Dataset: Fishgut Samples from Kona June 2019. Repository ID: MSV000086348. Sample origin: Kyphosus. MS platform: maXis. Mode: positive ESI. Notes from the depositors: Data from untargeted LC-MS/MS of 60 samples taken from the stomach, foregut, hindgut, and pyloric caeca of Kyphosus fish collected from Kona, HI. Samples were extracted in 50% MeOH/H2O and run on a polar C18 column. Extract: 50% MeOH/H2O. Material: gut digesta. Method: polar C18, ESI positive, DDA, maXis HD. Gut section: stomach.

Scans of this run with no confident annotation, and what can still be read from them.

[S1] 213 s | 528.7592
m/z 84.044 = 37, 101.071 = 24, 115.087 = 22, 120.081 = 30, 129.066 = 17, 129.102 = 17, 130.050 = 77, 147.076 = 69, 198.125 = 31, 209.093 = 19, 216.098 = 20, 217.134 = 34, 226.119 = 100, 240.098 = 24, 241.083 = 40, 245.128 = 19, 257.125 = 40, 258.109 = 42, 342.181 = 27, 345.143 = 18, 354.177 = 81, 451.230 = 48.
Fragments with one fitting formula: 147.076 C5H11N2O3+, 130.050 C5H8NO3+, 129.066 C5H9N2O2+, 115.087 C5H11N2O+, 101.071 C4H9N2O+, 84.044 C4H6NO+. Possible markers: 84.044 (glutamate or glutamine fragment). Formula: undetermined. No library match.

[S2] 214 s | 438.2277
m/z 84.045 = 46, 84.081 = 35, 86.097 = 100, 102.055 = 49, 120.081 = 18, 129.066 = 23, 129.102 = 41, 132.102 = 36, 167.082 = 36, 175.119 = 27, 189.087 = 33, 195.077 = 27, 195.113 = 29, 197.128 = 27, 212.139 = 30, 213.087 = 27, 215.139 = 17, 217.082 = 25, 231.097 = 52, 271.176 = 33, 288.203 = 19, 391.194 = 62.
Fragments with one fitting formula: 132.102 C6H14NO2+, 129.066 C5H9N2O2+, 102.055 C4H8NO2+, 86.097 C5H12N+, 84.081 C5H10N+, 84.045 C4H6NO+. Possible markers: 86.097 (leucine or isoleucine immonium), 84.081 (lysine or pipecolate immonium), 84.045 (glutamate or glutamine fragment). Formula: undetermined. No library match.

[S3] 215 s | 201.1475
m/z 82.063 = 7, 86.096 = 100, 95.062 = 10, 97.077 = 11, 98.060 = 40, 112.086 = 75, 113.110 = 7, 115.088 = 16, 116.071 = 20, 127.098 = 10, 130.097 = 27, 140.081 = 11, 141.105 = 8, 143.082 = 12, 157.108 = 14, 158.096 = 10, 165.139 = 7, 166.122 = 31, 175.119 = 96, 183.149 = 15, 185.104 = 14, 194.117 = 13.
Fragments with one fitting formula: 157.108 C6H13N4O+, 130.097 C5H12N3O+, 127.098 C5H11N4+. Formula: undetermined. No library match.
